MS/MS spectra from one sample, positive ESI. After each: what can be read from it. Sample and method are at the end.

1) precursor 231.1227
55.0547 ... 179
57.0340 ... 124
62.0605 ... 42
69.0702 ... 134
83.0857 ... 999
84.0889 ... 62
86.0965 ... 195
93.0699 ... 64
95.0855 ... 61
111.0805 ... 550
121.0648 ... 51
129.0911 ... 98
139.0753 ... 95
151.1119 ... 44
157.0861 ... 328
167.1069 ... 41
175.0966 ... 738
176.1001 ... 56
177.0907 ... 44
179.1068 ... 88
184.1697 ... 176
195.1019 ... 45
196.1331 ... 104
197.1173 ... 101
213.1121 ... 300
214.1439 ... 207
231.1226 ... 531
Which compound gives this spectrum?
Mass differences fit H2O to 213.1121, C6H10O5 to 69.0702. Low-mass fragments fit 95.0855 C7H11+, 93.0699 C7H9+, 86.0965 C5H12N+, 83.0857 C6H11+, 69.0702 C5H9+, 57.0340 C3H5O+, 55.0547 C4H7+. It comes off at 1.9 min.

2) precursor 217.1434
55.0184 ... 51 (C3H3O+)
55.0548 ... 624 (C4H7+)
57.0340 ... 276 (C3H5O+)
60.0813 ... 52
67.0546 ... 159 (C5H7+)
69.0339 ... 59 (C4H5O+)
69.0703 ... 133 (C5H9+)
79.0545 ... 408 (C6H7+)
81.0701 ... 168 (C6H9+)
83.0493 ... 50 (C5H7O+)
83.0857 ... 388 (C6H11+)
85.0286 ... 130 (C4H5O2+)
86.9901 ... 41
97.1013 ... 999 (C7H13+)
98.1046 ... 72
107.0492 ... 436 (C7H7O+)
107.0856 ... 416 (C8H11+)
125.0962 ... 677 (C8H13O+)
126.0995 ... 62
143.1067 ... 77 (C8H15O2+)
153.0911 ... 110 (C9H13O2+)
162.1126 ... 480
163.1156 ... 51
217.1436 ... 984 (precursor)
What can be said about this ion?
A weak lead: MG 8:0;O, C11H22O5, [M+H-H2O]+. It comes off at 1.9 min.

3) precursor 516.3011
69.0339 ... 159 (C4H5O+)
73.0287 ... 60 (C3H5O2+)
83.0493 ... 94 (C5H7O+)
87.0442 ... 399 (C4H7O2+)
89.0598 ... 999 (C4H9O2+)
90.0632 ... 43
95.0493 ... 41 (C6H7O+)
99.0441 ... 391 (C5H7O2+)
111.0441 ... 236 (C6H7O2+)
125.0599 ... 91 (C7H9O2+)
129.0546 ... 53 (C6H9O3+)
131.0704 ... 61 (C6H11O3+)
133.0860 ... 567 (C6H13O3+)
137.0598 ... 45 (C8H9O2+)
151.0966 ... 48 (C6H15O4+)
155.0704 ... 224 (C8H11O3+)
173.0809 ... 64 (C8H13O4+)
177.1122 ... 96 (C8H17O4+)
195.1226 ... 47 (C8H19O5+)
199.0964 ... 49 (C10H15O4+)
261.1325 ... 46 (C12H21O6+)
305.1588 ... 67
499.2754 ... 165 (C22H43O12+)
500.2784 ... 46
What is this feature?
Ion formula probably C22H46NO12+. It comes off at 1.9 min.
Candidates for C22H42O12 [M+NH4]+, with the chance of each: OCCOCCOCCOCCOC1COC2C(OCCOCCOCCOCCO)COC12, p=0.28 | O=C(CCCCC(=O)OCCOCCOCCOCCO)OCCOCCOCCOCCO, p=0.06 | OCCOCCOCCOCCOCCOC1COC2C(OCCOCCOCCO)COC12 (in silico), p=0.03 | not listed, p=0.63

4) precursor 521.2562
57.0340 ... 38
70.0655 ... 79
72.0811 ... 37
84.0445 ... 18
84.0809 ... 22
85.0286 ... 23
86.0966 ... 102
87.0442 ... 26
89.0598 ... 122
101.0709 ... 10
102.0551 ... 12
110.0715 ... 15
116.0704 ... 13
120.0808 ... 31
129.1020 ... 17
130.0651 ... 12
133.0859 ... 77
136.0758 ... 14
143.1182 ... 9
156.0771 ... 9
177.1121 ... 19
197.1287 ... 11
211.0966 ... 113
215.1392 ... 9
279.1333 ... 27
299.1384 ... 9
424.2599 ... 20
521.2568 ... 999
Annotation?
Low-mass fragments fit 130.0651 C9H8N+, 120.0808 C8H10N+, 116.0704 C5H10NO2+, 102.0551 C4H8NO2+, 101.0709 C4H9N2O+, 89.0598 C4H9O2+, 87.0442 C4H7O2+, 86.0966 C5H12N+, 85.0286 C4H5O2+, 84.0809 C5H10N+, 84.0445 C4H6NO+, 72.0811 C4H10N+, 70.0655 C4H8N+, 57.0340 C3H5O+. It comes off at 1.9 min.

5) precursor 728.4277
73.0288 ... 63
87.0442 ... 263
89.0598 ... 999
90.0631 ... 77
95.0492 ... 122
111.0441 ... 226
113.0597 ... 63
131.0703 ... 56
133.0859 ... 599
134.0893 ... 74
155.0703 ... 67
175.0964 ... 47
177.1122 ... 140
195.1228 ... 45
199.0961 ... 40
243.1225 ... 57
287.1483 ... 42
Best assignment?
Low-mass fragments fit 89.0598 C4H9O2+, 87.0442 C4H7O2+, 73.0288 C3H5O2+. It comes off at 2.0 min.

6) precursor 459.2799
87.0442 ... 76 (C4H7O2+)
89.0598 ... 999 (C4H9O2+ (*CCOCCO))
90.0631 ... 42
99.0441 ... 115 (C5H7O2+)
103.0390 ... 136 (C4H7O3+)
133.0859 ... 518 (C6H13O3+ (*CCOCCOCCO))
177.1122 ... 102 (C8H17O4+ (*CCOCCOCCOCCO))
Identity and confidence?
[M+H]+ of C20H42O11, probably decaethylene glycol, OCCOCCOCCOCCOCCOCCOCCOCCOCCOCCO. Class: Organooxygen compounds. It comes off at 2.0 min.
Candidates for C20H42O11 [M+H]+, with the chance of each: decaethylene glycol, OCCOCCOCCOCCOCCOCCOCCOCCOCCOCCO, p=0.76 | not listed, p=0.24

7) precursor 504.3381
70.0655 ... 66
86.0966 ... 121
87.0442 ... 121 (C4H7O2+)
89.0598 ... 999 (C4H9O2+)
103.0390 ... 395 (C4H7O3+)
131.0704 ... 48 (C6H11O3+)
133.0859 ... 754 (C6H13O3+)
134.0892 ... 44
177.1122 ... 230 (C8H17O4+)
459.2796 ... 124 (C20H43O11+)
504.3390 ... 63 (precursor)
Annotation?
Ion C22H50NO11+, likely [M+NH4]+ of C22H46O11; structure open. It comes off at 2.0 min.
Candidates for C22H46O11 [M+NH4]+, with the chance of each: CCOCCOCCOCCOCCOCCOCCOCCOCCOCCOCCO, p=0.30 | not listed, p=0.70

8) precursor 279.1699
86.0965 ... 999 (C5H12N+)
87.0997 ... 53
120.0807 ... 698 (C8H10N+)
121.0842 ... 60
166.0862 ... 114 (C9H12NO2+)
279.1697 ... 68 (precursor)
Which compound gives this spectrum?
[M+H]+ of C15H22N2O3; a weak lead is H-Leu-Phe-OH, CC(C)CC(N)C(=O)NC(Cc1ccccc1)C(=O)O or something close to it. Class: Carboxylic acids and derivatives. It comes off at 2.0 min.
Candidates for C15H22N2O3 [M+H]+, with the chance of each: H-Leu-Phe-OH, CC(C)CC(N)C(=O)NC(Cc1ccccc1)C(=O)O, p=0.53 | H-Ile-Phe, CCC(C)C(N)C(=O)NC(Cc1ccccc1)C(=O)O, p=0.06 | not listed, p=0.41

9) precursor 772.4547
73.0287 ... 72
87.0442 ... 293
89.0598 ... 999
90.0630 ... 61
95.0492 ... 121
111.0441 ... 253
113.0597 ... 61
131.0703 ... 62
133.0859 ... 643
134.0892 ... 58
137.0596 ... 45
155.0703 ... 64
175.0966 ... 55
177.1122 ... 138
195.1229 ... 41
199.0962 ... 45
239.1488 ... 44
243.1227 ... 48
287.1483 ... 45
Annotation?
Low-mass fragments fit 89.0598 C4H9O2+, 87.0442 C4H7O2+, 73.0287 C3H5O2+. It comes off at 2.0 min.

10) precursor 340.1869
70.0655 ... 179 (C4H8N+)
86.0965 ... 92 (C5H12N+)
116.0706 ... 999 (C5H10NO2+)
117.0740 ... 52
129.0658 ... 56 (C5H9N2O2+)
197.1284 ... 180 (C10H17N2O2+)
Identity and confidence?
[M+H]+ of C16H25N3O5; a weak lead is CCC(C)C(NC(=O)C1CCC(=O)N1)C(=O)N1CCCC1C(=O)O or something close to it. It comes off at 2.0 min.
Candidates for C16H25N3O5 [M+H]+, with the chance of each: CCC(C)C(NC(=O)C1CCC(=O)N1)C(=O)N1CCCC1C(=O)O, p=0.60 | CC(C)CC(NC(=O)C1CCC(=O)N1)C(=O)N1CCCC1C(=O)O, p=0.11 | not listed, p=0.29

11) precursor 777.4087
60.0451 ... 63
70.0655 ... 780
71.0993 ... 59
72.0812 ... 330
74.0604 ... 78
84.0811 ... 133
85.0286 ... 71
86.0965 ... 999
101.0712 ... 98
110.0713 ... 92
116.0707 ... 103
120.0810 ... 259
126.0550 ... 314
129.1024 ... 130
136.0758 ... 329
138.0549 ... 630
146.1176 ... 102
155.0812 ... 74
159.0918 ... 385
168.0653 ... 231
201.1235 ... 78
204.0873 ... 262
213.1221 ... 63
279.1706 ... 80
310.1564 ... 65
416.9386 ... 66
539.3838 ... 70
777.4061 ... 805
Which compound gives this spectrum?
Low-mass fragments fit 159.0918 C10H11N2+, 120.0810 C8H10N+, 116.0707 C5H10NO2+, 101.0712 C4H9N2O+, 86.0965 C5H12N+, 85.0286 C4H5O2+, 84.0811 C5H10N+, 74.0604 C3H8NO+, 72.0812 C4H10N+, 70.0655 C4H8N+, 60.0451 C2H6NO+. It comes off at 2.0 min.

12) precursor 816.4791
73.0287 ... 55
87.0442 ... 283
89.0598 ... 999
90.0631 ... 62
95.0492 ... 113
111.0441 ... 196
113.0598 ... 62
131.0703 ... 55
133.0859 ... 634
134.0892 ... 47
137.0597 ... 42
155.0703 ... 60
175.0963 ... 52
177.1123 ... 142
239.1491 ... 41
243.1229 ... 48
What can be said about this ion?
Low-mass fragments fit 89.0598 C4H9O2+, 87.0442 C4H7O2+, 73.0287 C3H5O2+. It comes off at 2.0 min.

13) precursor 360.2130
72.0811 ... 62 (C4H10N+)
86.0965 ... 478 (C5H12N+)
89.0598 ... 62 (C4H9O2+)
132.1020 ... 91 (C6H14NO2+)
141.1021 ... 76 (C7H13N2O+)
156.1020 ... 50 (C8H14NO2+)
163.0754 ... 41 (C10H11O2+)
183.1131 ... 80 (C9H15N2O2+)
201.1233 ... 999 (C9H17N2O3+)
202.1266 ... 96
217.0751 ... 59
229.1183 ... 186 (C10H17N2O4+)
255.1127 ... 70
273.1229 ... 151
283.1072 ... 67
301.1175 ... 88
Annotation?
[M+H]+ of C16H29N3O6; a weak lead is Asp-Leu-Ile, CCC(C)C(NC(=O)C(CC(C)C)NC(=O)C(N)CC(=O)O)C(=O)O or something close to it. Class: Polypeptides. It comes off at 2.1 min.
Candidates for C16H29N3O6 [M+H]+, with the chance of each: Asp-Ile-Ile, CCC(C)C(NC(=O)C(NC(=O)C(N)CC(=O)O)C(C)CC)C(=O)O, p=0.11 | Asp-Leu-Ile, CCC(C)C(NC(=O)C(CC(C)C)NC(=O)C(N)CC(=O)O)C(=O)O, p=0.08 | Asp-Leu-Leu, CC(C)CC(NC(=O)C(CC(C)C)NC(=O)C(N)CC(=O)O)C(=O)O, p=0.07 | Asp-Ile-Leu, CCC(C)C(NC(=O)C(N)CC(=O)O)C(=O)NC(CC(C)C)C(=O)O, p=0.07 | not listed, p=0.67

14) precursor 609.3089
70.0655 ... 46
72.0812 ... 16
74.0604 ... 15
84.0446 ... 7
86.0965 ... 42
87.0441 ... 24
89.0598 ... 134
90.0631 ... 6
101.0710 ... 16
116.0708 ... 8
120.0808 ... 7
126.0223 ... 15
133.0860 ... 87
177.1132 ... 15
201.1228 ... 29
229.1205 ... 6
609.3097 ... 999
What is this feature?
Low-mass fragments fit 120.0808 C8H10N+, 116.0708 C5H10NO2+, 101.0710 C4H9N2O+, 89.0598 C4H9O2+, 87.0441 C4H7O2+, 86.0965 C5H12N+, 84.0446 C4H6NO+, 74.0604 C3H8NO+, 72.0812 C4H10N+, 70.0655 C4H8N+. It comes off at 2.1 min.

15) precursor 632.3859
69.0339 ... 117 (C4H5O+)
70.0655 ... 84
73.0288 ... 55 (C3H5O2+)
83.0493 ... 73 (C5H7O+)
86.0966 ... 214
87.0442 ... 348 (C4H7O2+)
89.0598 ... 999 (C4H9O2+)
95.0492 ... 52 (C6H7O+)
99.0441 ... 300 (C5H7O2+)
103.0391 ... 41 (C4H7O3+)
111.0441 ... 168 (C6H7O2+)
125.0598 ... 78 (C7H9O2+)
131.0703 ... 71 (C6H11O3+)
133.0860 ... 602 (C6H13O3+)
134.0893 ... 42
137.0595 ... 52 (C8H9O2+)
155.0703 ... 218 (C8H11O3+)
173.0809 ... 67 (C8H13O4+)
177.1123 ... 140 (C8H17O4+)
195.1225 ... 50 (C8H19O5+)
199.0961 ... 49 (C10H15O4+)
305.1587 ... 46 (C14H25O7+)
587.3291 ... 82 (C26H51O14+)
Best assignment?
Ion formula probably C28H58NO14+. It comes off at 2.1 min.

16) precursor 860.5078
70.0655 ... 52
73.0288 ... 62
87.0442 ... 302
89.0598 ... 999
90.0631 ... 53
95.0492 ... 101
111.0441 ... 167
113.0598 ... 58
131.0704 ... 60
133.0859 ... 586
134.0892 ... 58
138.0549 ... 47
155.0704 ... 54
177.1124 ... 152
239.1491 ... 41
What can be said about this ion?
Low-mass fragments fit 89.0598 C4H9O2+, 87.0442 C4H7O2+, 73.0288 C3H5O2+, 70.0655 C4H8N+. It comes off at 2.1 min.

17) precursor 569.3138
249.1121 ... 999 (C14H17O4+)
569.3145 ... 722 (precursor)
What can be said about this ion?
[M+Na]+ of C24H50O13, probably dodecaethylene glycol, OCCOCCOCCOCCOCCOCCOCCOCCOCCOCCOCCOCCO. Class: Organooxygen compounds. Another ion of the same compound would help confirm this. It comes off at 2.1 min.

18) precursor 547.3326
87.0442 ... 127 (C4H7O2+)
89.0598 ... 999 (C4H9O2+ (*CCOCCO))
103.0390 ... 199 (C4H7O3+)
133.0859 ... 530 (C6H13O3+ (*CCOCCOCCO))
177.1122 ... 109 (C8H17O4+ (*CCOCCOCCOCCO))
Annotation?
[M+H]+ of C24H50O13, probably dodecaethylene glycol, OCCOCCOCCOCCOCCOCCOCCOCCOCCOCCOCCOCCO. Class: Organooxygen compounds. It comes off at 2.1 min.
Candidates for C24H50O13 [M+H]+, with the chance of each: dodecaethylene glycol, OCCOCCOCCOCCOCCOCCOCCOCCOCCOCCOCCOCCO, p=0.83 | not listed, p=0.17

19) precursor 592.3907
87.0442 ... 113 (C4H7O2+)
89.0598 ... 999 (C4H9O2+)
131.0703 ... 41 (C6H11O3+)
133.0859 ... 703 (C6H13O3+)
134.0893 ... 44
177.1122 ... 200 (C8H17O4+)
What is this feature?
Ion C26H58NO13+, likely [M+NH4]+ of C26H54O13; structure open. Class: Organooxygen compounds. It comes off at 2.1 min.
Candidates for C26H54O13 [M+NH4]+, with the chance of each: CCOCCOCCOCCOCCOCCOCCOCCOCCOCCOCCOCCOCCO, p=0.43 | OCCOCCOCCOCCOCCOCCCCOCCOCCOCCOCCOCCOCCO, p=0.05 | not listed, p=0.52

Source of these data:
Species: Homo sapiens
Acquired on: Q Exactive
This injection: method: C18 reverse phase, positive ESI, Q Exactive; extract: ethanol-water (9:1); time: day 8; material: feces
